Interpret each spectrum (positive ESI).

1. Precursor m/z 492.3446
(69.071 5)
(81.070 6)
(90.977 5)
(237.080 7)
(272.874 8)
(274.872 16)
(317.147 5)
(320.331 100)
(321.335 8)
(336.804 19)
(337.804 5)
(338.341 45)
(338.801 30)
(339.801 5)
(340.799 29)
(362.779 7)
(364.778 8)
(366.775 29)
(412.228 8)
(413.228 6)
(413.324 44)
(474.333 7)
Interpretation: Composition C25H51NO6P+; not identified further. A better scan would help confirm this. Retention 37.5 min.

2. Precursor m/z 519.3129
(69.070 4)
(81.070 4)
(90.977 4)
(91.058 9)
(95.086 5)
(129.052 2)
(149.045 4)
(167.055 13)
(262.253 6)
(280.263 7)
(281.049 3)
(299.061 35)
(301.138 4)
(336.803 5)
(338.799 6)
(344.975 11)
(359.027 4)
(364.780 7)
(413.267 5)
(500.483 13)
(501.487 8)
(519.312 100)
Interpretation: Reads as siloxane background ion. A better scan would help confirm this. Retention 37.4 min.

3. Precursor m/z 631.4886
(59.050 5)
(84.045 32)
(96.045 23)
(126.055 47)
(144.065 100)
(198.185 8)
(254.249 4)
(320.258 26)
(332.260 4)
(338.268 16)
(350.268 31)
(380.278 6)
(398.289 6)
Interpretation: Low-mass fragments fit 144.065 C6H10NO3+, 126.055 C6H8NO2+, 96.045 C5H6NO+, 84.045 C4H6NO+. Commonly read as 84.045 (glutamate or glutamine fragment), though other structures fit. No confident formula. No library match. Retention 37.5 min.

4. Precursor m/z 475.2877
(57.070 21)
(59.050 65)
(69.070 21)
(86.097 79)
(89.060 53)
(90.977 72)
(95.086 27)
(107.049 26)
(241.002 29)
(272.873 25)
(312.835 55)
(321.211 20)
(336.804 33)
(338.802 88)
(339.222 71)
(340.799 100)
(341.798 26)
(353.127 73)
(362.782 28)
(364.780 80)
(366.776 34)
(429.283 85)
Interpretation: Neutral losses: CH2O2 to 429.283. Low-mass fragments fit 107.049 C7H7O+, 95.086 C7H11+, 89.060 C4H9O2+, 86.097 C5H12N+, 69.070 C5H9+, 57.070 C4H9+. Commonly read as 89.060 (polyethylene glycol unit), 86.097 (leucine or isoleucine immonium), though other structures fit. No confident formula. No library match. Retention 37.5 min.

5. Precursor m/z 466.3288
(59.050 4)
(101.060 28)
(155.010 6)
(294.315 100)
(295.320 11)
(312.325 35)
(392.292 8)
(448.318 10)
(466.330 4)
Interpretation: Composition C23H49NO6P+; not identified further. Retention 37.4 min.

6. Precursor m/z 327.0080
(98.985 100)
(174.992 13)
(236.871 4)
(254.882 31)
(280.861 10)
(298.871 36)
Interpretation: Ion formula probably C9H19Cl3O4P+. Retention 37.5 min.
Candidates for C9H18Cl3O4P [M+H]+, with the chance of each: Tris(1-chloro-2-propyl)phosphate, CC(CCl)OP(=O)(OC(C)CCl)OC(C)CCl: 0.22 | none of these: 0.78

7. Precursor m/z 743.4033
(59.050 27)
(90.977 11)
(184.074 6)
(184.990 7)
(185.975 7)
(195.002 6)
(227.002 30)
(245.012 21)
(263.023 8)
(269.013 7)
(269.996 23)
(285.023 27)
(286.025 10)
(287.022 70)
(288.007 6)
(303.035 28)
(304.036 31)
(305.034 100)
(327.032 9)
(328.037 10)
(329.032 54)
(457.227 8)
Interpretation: Low-mass fragments fit 59.050 C3H7O+. No confident formula. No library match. Retention 37.5 min.

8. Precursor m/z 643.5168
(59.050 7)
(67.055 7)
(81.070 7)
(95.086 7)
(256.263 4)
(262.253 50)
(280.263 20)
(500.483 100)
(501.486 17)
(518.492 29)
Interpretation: [M+H]+ of C36H71N2O5P; a weak lead is CCCCCCCCCC=CCCC=CC(O)C(COP(=O)(O)CCN)NC(=O)CCCCCCCCCCCCCCC or something close to it. Retention 37.4 min.

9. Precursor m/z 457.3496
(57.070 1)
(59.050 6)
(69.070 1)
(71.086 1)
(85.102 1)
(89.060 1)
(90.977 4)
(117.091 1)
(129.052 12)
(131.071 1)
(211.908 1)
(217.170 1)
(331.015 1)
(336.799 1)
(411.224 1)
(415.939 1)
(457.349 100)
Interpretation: Low-mass fragments fit 131.071 C6H11O3+, 89.060 C4H9O2+, 85.102 C6H13+, 71.086 C5H11+, 69.070 C5H9+, 57.070 C4H9+. No confident formula. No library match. Retention 37.4 min.

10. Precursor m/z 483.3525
(57.034 10) (C3H5O+)
(59.050 100) (C3H7O+)
(66.901 4)
(89.060 9) (C4H9O2+)
(90.977 4)
(101.060 18) (C5H9O2+)
(117.091 21) (C6H13O2+)
(133.086 6) (C6H13O3+)
Interpretation: [M+H]+ of C24H50O9; probably PPG (8), CC(O)COC(C)COC(C)COC(C)COC(C)COC(C)COC(C)COC(C)CO or a near isomer. Retention 37.4 min.
Candidates for C24H50O9 [M+H]+, with the chance of each: PPG (8), CC(O)COC(C)COC(C)COC(C)COC(C)COC(C)COC(C)COC(C)CO: 0.23 | CC(O)COC(C)COC(C)COC(C)COCC(C)OCC(C)OCC(C)OCC(C)O: 0.13 | none of these: 0.64

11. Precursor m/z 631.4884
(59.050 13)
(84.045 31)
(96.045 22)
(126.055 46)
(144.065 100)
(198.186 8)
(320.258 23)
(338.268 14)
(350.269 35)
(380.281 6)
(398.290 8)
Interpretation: Low-mass fragments fit 144.065 C6H10NO3+, 126.055 C6H8NO2+, 96.045 C5H6NO+, 84.045 C4H6NO+. Commonly read as 84.045 (glutamate or glutamine fragment), though other structures fit. No confident formula. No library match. Retention 37.4 min.

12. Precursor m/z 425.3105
(57.034 9) (C3H5O+)
(57.071 6) (C4H9+)
(59.050 100) (C3H7O+)
(71.086 5) (C5H11+)
(101.060 14) (C5H9O2+)
(117.091 21) (C6H13O2+)
(365.193 6)
(411.257 6)
Interpretation: Likely PPG (7), CC(O)COC(C)COC(C)COC(C)COC(C)COC(C)COC(C)CO (C21H44O8, [M+H]+). Retention 37.5 min.
Candidates for C21H44O8 [M+H]+, with the chance of each: PPG (7), CC(O)COC(C)COC(C)COC(C)COC(C)COC(C)COC(C)CO: 0.71 | none of these: 0.29

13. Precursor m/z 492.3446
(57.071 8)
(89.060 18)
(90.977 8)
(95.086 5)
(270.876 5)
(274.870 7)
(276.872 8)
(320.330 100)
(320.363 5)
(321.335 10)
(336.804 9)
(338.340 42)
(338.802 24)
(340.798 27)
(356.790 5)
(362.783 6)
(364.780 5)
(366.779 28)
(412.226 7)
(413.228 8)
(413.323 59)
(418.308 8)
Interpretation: Composition C25H51NO6P+; not identified further. A better scan would help confirm this. Retention 37.4 min.

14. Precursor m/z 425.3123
(57.034 7) (C3H5O+)
(57.070 6) (C4H9+)
(59.050 100) (C3H7O+)
(71.086 6) (C5H11+)
(101.060 14) (C5H9O2+)
(117.091 20) (C6H13O2+)
(365.194 5)
(411.258 6)
Interpretation: Likely PPG (7), CC(O)COC(C)COC(C)COC(C)COC(C)COC(C)COC(C)CO (C21H44O8, [M+H]+). Retention 37.4 min.
Candidates for C21H44O8 [M+H]+, with the chance of each: PPG (7), CC(O)COC(C)COC(C)COC(C)COC(C)COC(C)COC(C)CO: 0.71 | none of these: 0.29

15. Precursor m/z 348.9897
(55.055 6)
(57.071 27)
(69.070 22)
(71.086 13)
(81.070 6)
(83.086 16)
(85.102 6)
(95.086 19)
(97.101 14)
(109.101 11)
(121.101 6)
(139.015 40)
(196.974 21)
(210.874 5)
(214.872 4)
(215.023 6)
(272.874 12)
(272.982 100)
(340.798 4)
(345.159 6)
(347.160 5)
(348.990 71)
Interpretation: Composition C9H18Cl3NaO4P+; not identified further. Retention 37.4 min.

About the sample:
Species: Bathymodiolus gladius
Instrument: Q Exactive
Preparation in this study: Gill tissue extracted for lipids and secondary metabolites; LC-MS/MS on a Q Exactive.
Material: gill tissue
Project: Bathymodiolus comp
